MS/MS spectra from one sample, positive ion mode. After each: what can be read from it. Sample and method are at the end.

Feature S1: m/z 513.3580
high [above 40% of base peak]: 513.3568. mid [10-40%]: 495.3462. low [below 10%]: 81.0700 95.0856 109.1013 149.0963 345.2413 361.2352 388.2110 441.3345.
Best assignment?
Tentative composition C32H49O5+. This scan alone may not settle the call. RT 301 s.
Peaks: 81.0700 C6H9+ | 95.0856 C7H11+ | 109.1013 C8H13+ | 149.0963 C10H13O+ | 345.2413 C22H33O3+ loss of C10H16O2 | 361.2352 C22H33O4+ loss of C10H16O | 441.3345 C29H45O3+ loss of C3H4O2 | 495.3462 C32H47O4+ loss of H2O | 513.3568 precursor

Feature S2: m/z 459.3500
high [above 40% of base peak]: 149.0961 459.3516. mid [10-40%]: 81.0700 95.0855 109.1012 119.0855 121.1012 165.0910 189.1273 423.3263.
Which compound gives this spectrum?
Formula candidates: C29H47O4+, score 0.57; C26H51O4S+, score 0.39. Assuming C29H47O4+: fragments: 423.3263 C29H43O2+, 189.1273 C13H17O+, 165.0910 C10H13O2+, 149.0961 C10H13O+, 119.0855 C9H11+, 109.1012 C8H13+, 95.0855 C7H11+, 81.0700 C6H9+. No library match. RT 304 s.

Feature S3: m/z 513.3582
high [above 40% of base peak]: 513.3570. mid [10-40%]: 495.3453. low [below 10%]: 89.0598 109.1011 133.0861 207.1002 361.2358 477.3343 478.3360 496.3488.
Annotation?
Tentative composition C32H49O5+. This scan alone may not settle the call. RT 312 s.
Peaks: 109.1011 C8H13+ | 207.1002 C12H15O3+ | 361.2358 C22H33O4+ loss of C10H16O | 477.3343 C32H45O3+ loss of 2 H2O | 495.3453 C32H47O4+ loss of H2O | 513.3570 precursor
Possible structures for C32H48O5 [M+H]+ (probability): AKBA, CC(=O)OC1CCC2(C)C(CCC3(C)C2C(=O)C=C2C4C(C)C(C)CCC4(C)CCC23C)C1(C)C(=O)O (0.25) | not listed (0.75)

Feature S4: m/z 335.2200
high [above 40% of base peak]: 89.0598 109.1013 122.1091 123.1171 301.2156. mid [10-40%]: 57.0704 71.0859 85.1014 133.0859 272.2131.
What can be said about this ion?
Likely formula C20H30O4 ([M+H]+, ion C20H31O4+). RT 312 s.
Peaks: 57.0704 C4H9+ | 71.0859 C5H11+ | 85.1014 C6H13+ | 109.1013 C8H13+ | 123.1171 C9H15+ | 272.2131 C19H28O+•
Possible structures for C20H30O4 [M+H]+ (probability): 9,13-Epidioxy-8(14)-abieten-18-oic acid, CC(C)C12C=C3CCC4C(C)(C(=O)O)CCCC4(C)C3(CC1)OO2 (0.12) | CC(C)(OO)C1=CC2=CCC3C(C)(C(=O)O)CCCC3(C)C2CC1 (0.05) | CC(C)C1=CC23CCC4C(C)(C(=O)O)CCCC4(C)C2CC1OO3 (0.04) | not listed (0.79)

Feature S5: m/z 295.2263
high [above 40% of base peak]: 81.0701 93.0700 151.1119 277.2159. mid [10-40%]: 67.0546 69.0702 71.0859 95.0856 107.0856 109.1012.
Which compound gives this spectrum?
Likely formula C18H30O3 ([M+H]+, ion C18H31O3+). Class: Fatty Acyls. RT 316 s.
Peaks: 67.0546 C5H7+ | 69.0702 C5H9+ | 71.0859 C5H11+ | 81.0701 C6H9+ | 93.0700 C7H9+ | 95.0856 C7H11+ | 107.0856 C8H11+ loss of C10H20O3 | 109.1012 C8H13+ loss of C10H18O3 | 151.1119 C10H15O+ loss of C8H16O2 | 277.2159 C18H29O2+ loss of H2O

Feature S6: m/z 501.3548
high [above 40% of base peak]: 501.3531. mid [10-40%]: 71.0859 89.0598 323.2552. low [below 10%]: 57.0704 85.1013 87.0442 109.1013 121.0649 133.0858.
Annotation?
Likely formula C29H50O5 ([M+Na]+, ion C29H50NaO5+). This scan alone may not settle the call. RT 318 s.
Peaks: 57.0704 C4H9+ | 71.0859 C5H11+ | 85.1013 C6H13+ | 87.0442 C4H7O2+ | 109.1013 C8H13+ | 121.0649 C8H9O+ | 323.2552 C18H36NaO3+ loss of C11H14O2 | 501.3531 precursor

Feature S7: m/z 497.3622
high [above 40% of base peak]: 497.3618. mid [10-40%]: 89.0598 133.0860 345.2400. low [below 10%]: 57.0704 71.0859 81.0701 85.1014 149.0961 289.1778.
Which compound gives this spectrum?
Tentative composition C30H50NaO4+. This scan alone may not settle the call. RT 319 s.
Peaks: 57.0704 C4H9+ | 71.0859 C5H11+ | 81.0701 C6H9+ | 85.1014 C6H13+ | 149.0961 C10H13O+ | 497.3618 precursor
Possible structures for C30H50O4 [M+Na]+ (probability): CC(C)=CCCC(C)=CC(O)CC(C)=CCCC1(C)C(CCCO)C(=C(C)C=O)CCC1(C)O (0.12) | Isoiridogermanal, CC(C)=CCCC(C)=CCC(O)C(C)=CCCC1(C)C(CCCO)C(=C(C)C=O)CCC1(C)O (0.06) | not listed (0.82)

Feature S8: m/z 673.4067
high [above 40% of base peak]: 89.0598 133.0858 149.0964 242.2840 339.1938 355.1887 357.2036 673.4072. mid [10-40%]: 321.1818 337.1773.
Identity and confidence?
Likely formula C40H58O7 ([M+Na]+, ion C40H58NaO7+). Another ion of the same compound would help confirm this. RT 321 s.
Peaks: 149.0964 C10H13O+ | 321.1818 C20H26NaO2+ | 673.4072 precursor

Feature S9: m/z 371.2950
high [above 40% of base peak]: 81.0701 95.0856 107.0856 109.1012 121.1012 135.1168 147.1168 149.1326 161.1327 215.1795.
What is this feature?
Low-mass fragments fit 161.1327 C12H17+, 149.1326 C11H17+, 147.1168 C11H15+, 135.1168 C10H15+, 109.1012 C8H13+, 107.0856 C8H11+, 95.0856 C7H11+, 81.0701 C6H9+. Formula: undetermined. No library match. RT 322 s.

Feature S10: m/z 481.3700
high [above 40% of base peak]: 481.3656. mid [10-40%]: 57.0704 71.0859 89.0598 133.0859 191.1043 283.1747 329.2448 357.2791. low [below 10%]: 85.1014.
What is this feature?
Low-mass fragments fit 89.0598 C4H9O2+, 85.1014 C6H13+, 71.0859 C5H11+, 57.0704 C4H9+. Formula: undetermined. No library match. RT 329 s.

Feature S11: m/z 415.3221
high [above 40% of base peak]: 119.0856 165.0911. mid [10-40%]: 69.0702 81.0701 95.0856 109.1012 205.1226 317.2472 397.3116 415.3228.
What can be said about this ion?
Composition C27H43O3+; not identified further. This scan alone may not settle the call. RT 330 s.
Peaks: 69.0702 C5H9+ | 81.0701 C6H9+ | 95.0856 C7H11+ | 109.1012 C8H13+ | 119.0856 C9H11+ | 165.0911 C10H13O2+ | 205.1226 C13H17O2+ | 317.2472 C21H33O2+ loss of C6H10O | 397.3116 C27H41O2+ loss of H2O | 415.3228 precursor

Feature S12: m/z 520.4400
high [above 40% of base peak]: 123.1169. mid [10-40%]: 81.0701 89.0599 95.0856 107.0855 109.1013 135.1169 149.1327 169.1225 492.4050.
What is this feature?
Likely formula C32H54O4 ([M+NH4]+, ion C32H58NO4+). RT 337 s.
Peaks: 81.0701 C6H9+ | 95.0856 C7H11+ | 107.0855 C8H11+ | 109.1013 C8H13+ | 123.1169 C9H15+ | 135.1169 C10H15+ | 149.1327 C11H17+ | 169.1225 C10H17O2+ | 492.4050 C30H54NO4+ loss of C2H4

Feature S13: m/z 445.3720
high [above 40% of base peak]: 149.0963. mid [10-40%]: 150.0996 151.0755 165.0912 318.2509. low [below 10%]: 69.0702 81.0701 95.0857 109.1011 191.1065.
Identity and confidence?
Low-mass fragments fit 109.1011 C8H13+, 95.0857 C7H11+, 69.0702 C5H9+. Formula candidates: C26H53O3S+, score 0.16. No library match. RT 341 s.

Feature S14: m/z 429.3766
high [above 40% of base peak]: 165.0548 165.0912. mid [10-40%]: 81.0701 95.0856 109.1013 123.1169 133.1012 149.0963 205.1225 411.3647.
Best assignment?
Losses from the precursor: H2O to 411.3647. Low-mass fragments fit 133.1012 C10H13+, 123.1169 C9H15+, 109.1013 C8H13+, 95.0856 C7H11+, 81.0701 C6H9+. Formula: undetermined. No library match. RT 341 s.

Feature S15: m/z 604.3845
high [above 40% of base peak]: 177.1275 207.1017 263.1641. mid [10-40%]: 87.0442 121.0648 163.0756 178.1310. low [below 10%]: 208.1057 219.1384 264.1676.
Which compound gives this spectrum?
Likely Cc1cc(CCC(=O)OCCOCCOCCOC(=O)CCc2cc(C)c(O)c(C(C)(C)C)c2)cc(C(C)(C)C)c1O (C34H50O8, [M+NH4]+). Class: Benzene and substituted derivatives. RT 343 s.
Peaks: 87.0442 C4H7O2+ | 121.0648 C8H9O+ | 163.0756 C10H11O2+ | 177.1275 C12H17O+ | 207.1017 C12H15O3+ | 219.1384 C14H19O2+ | 263.1641 C16H23O3+
Possible structures for C34H50O8 [M+NH4]+ (probability): Cc1cc(CCC(=O)OCCOCCOCCOC(=O)CCc2cc(C)c(O)c(C(C)(C)C)c2)cc(C(C)(C)C)c1O (0.85) | not listed (0.15)

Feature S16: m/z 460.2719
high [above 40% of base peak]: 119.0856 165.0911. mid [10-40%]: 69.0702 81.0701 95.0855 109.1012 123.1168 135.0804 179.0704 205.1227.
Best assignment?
Low-mass fragments fit 123.1168 C9H15+, 119.0856 C9H11+, 109.1012 C8H13+, 95.0855 C7H11+, 81.0701 C6H9+, 69.0702 C5H9+. Formula: undetermined. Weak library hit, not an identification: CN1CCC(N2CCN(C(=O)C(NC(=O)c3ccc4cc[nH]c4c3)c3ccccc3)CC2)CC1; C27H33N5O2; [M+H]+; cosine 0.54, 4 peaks. RT 344 s.

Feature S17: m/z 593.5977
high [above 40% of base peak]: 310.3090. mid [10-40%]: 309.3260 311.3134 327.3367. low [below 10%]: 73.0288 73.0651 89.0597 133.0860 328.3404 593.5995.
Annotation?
Likely CCCCCCCCCCCCCCCCCC(=O)NCCNC(=O)CCCCCCCCCCCCCCCCC or a close isomer (C38H76N2O2, [M+H]+). Class: Fatty Acyls. RT 347 s.
Peaks: 73.0651 C4H9O+ | 309.3260 C20H41N2+ | 310.3090 C20H40NO+ | 327.3367 C20H43N2O+ | 593.5995 precursor
Possible structures for C38H76N2O2 [M+H]+ (probability): CCCCCCCCCCCCCCCCCC(=O)NCCNC(=O)CCCCCCCCCCCCCCCCC (0.75) | not listed (0.25)

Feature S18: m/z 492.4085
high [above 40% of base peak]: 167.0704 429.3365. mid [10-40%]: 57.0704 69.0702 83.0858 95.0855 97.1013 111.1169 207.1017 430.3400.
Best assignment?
Likely formula C30H50O4 ([M+NH4]+, ion C30H54NO4+). RT 347 s.
Peaks: 57.0704 C4H9+ | 69.0702 C5H9+ | 83.0858 C6H11+ | 95.0855 C7H11+ | 97.1013 C7H13+ | 111.1169 C8H15+ | 167.0704 C9H11O3+ | 207.1017 C12H15O3+ | 429.3365 C28H45O3+ loss of C2H9NO

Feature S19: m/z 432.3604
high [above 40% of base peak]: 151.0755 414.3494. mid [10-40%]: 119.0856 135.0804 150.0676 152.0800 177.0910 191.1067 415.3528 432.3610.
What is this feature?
Losses from the precursor: H2O to 414.3494. Low-mass fragments fit 119.0856 C9H11+. Formula candidates: C26H46N3O2+, score 0.42. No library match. RT 349 s.

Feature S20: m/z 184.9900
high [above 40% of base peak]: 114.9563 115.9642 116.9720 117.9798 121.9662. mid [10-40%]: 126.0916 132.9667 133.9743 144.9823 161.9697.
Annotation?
Reads as inorganic or metal-containing ion. RT 352 s.

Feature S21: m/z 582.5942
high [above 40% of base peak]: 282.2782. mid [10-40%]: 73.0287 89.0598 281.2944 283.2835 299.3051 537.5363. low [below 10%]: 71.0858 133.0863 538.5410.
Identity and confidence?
Tentative composition C36H76N3O2+. RT 352 s.
Peaks: 71.0858 C5H11+ | 73.0287 C3H5O2+ | 281.2944 C18H37N2+ | 282.2782 C18H36NO+ | 299.3051 C18H39N2O+ | 537.5363 C34H69N2O2+ loss of C2H7N
Possible structures for C36H72N2O2 [M+NH4]+ (probability): N-[2-(hexadecanoylamino)ethyl]octadecanamide, CCCCCCCCCCCCCCCCCC(=O)NCCNC(=O)CCCCCCCCCCCCCCC (0.16) | not listed (0.84)

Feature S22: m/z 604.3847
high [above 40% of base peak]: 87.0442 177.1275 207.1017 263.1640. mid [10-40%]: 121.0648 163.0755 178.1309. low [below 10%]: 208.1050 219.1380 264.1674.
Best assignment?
Likely Cc1cc(CCC(=O)OCCOCCOCCOC(=O)CCc2cc(C)c(O)c(C(C)(C)C)c2)cc(C(C)(C)C)c1O (C34H50O8, [M+NH4]+). Class: Benzene and substituted derivatives. RT 354 s.
Peaks: 87.0442 C4H7O2+ | 121.0648 C8H9O+ | 163.0755 C10H11O2+ | 177.1275 C12H17O+ | 207.1017 C12H15O3+ | 219.1380 C14H19O2+ | 263.1640 C16H23O3+
Possible structures for C34H50O8 [M+NH4]+ (probability): Cc1cc(CCC(=O)OCCOCCOCCOC(=O)CCc2cc(C)c(O)c(C(C)(C)C)c2)cc(C(C)(C)C)c1O (0.85) | not listed (0.15)

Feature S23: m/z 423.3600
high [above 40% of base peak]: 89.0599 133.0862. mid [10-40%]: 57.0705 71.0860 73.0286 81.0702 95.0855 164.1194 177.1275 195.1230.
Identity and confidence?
Low-mass fragments fit 95.0855 C7H11+, 89.0599 C4H9O2+, 81.0702 C6H9+, 73.0286 C3H5O2+, 71.0860 C5H11+, 57.0705 C4H9+. Formula: undetermined. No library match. RT 355 s.

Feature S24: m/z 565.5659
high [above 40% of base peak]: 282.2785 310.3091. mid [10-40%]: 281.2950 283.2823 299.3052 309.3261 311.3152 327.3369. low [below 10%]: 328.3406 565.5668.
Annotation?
Likely N-[2-(hexadecanoylamino)ethyl]octadecanamide, CCCCCCCCCCCCCCCCCC(=O)NCCNC(=O)CCCCCCCCCCCCCCC or a close isomer (C36H72N2O2, [M+H]+). Class: Fatty Acyls. RT 356 s.
Peaks: 281.2950 C18H37N2+ | 282.2785 C18H36NO+ | 299.3052 C18H39N2O+ | 309.3261 C20H41N2+ | 310.3091 C20H40NO+ | 327.3369 C20H43N2O+ | 565.5668 precursor
Possible structures for C36H72N2O2 [M+H]+ (probability): N-[2-(hexadecanoylamino)ethyl]octadecanamide, CCCCCCCCCCCCCCCCCC(=O)NCCNC(=O)CCCCCCCCCCCCCCC (0.73) | not listed (0.27)

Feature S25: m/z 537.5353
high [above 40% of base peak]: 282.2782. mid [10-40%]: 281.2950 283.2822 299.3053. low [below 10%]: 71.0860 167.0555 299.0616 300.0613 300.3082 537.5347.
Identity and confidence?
Likely N-[2-(hexadecanoylamino)ethyl]hexadecanamide, CCCCCCCCCCCCCCCC(=O)NCCNC(=O)CCCCCCCCCCCCCCC or a close isomer (C34H68N2O2, [M+H]+). Class: Fatty Acyls. RT 357 s.
Peaks: 281.2950 C18H37N2+ | 282.2782 C18H36NO+ | 299.3053 C18H39N2O+ | 537.5347 precursor
Possible structures for C34H68N2O2 [M+H]+ (probability): N-[2-(hexadecanoylamino)ethyl]hexadecanamide, CCCCCCCCCCCCCCCC(=O)NCCNC(=O)CCCCCCCCCCCCCCC (0.72) | 2-hexyl-N-[2-(2-hexyldecanoylamino)ethyl]decanamide, CCCCCCCCC(CCCCCC)C(=O)NCCNC(=O)C(CCCCCC)CCCCCCCC (0.04) | not listed (0.24)

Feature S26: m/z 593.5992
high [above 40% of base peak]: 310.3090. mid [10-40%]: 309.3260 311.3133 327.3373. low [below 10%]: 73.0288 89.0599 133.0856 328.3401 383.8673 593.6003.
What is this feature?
Likely CCCCCCCCCCCCCCCCCC(=O)NCCNC(=O)CCCCCCCCCCCCCCCCC or a close isomer (C38H76N2O2, [M+H]+). Class: Fatty Acyls. RT 357 s.
Peaks: 309.3260 C20H41N2+ | 310.3090 C20H40NO+ | 327.3373 C20H43N2O+ | 593.6003 precursor
Possible structures for C38H76N2O2 [M+H]+ (probability): CCCCCCCCCCCCCCCCCC(=O)NCCNC(=O)CCCCCCCCCCCCCCCCC (0.75) | not listed (0.25)

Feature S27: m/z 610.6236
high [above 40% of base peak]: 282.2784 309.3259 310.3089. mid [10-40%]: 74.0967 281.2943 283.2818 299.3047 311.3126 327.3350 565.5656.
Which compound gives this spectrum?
Losses from the precursor: C2H7N to 565.5656. Low-mass fragments fit 74.0967 C4H12N+. Formula candidates: C38H80N3O2+, score 0.40. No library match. RT 362 s.

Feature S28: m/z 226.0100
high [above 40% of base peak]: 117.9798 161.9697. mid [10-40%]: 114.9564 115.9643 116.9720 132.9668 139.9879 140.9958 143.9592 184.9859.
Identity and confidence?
Reads as inorganic or metal-containing ion. RT 363 s.

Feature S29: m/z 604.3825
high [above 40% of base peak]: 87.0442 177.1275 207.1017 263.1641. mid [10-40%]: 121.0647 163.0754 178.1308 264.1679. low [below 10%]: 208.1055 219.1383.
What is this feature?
Likely Cc1cc(CCC(=O)OCCOCCOCCOC(=O)CCc2cc(C)c(O)c(C(C)(C)C)c2)cc(C(C)(C)C)c1O (C34H50O8, [M+NH4]+). Class: Benzene and substituted derivatives. RT 364 s.
Peaks: 87.0442 C4H7O2+ | 121.0647 C8H9O+ | 163.0754 C10H11O2+ | 177.1275 C12H17O+ | 207.1017 C12H15O3+ | 219.1383 C14H19O2+ | 263.1641 C16H23O3+
Possible structures for C34H50O8 [M+NH4]+ (probability): Cc1cc(CCC(=O)OCCOCCOCCOC(=O)CCc2cc(C)c(O)c(C(C)(C)C)c2)cc(C(C)(C)C)c1O (0.85) | not listed (0.15)

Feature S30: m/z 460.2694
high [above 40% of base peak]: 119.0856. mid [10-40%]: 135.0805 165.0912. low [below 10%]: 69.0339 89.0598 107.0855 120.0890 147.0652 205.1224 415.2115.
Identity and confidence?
Tentative composition C27H34N5O2+. This scan alone may not settle the call. RT 365 s.
Peaks: 107.0855 C8H11+ | 119.0856 C9H11+ | 135.0805 C9H11O+ | 165.0912 C10H13O2+

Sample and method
Sample origin: Rattus norvegicus
Acquired on: Q Exactive
Material: feces
Title: ONR RatStudy
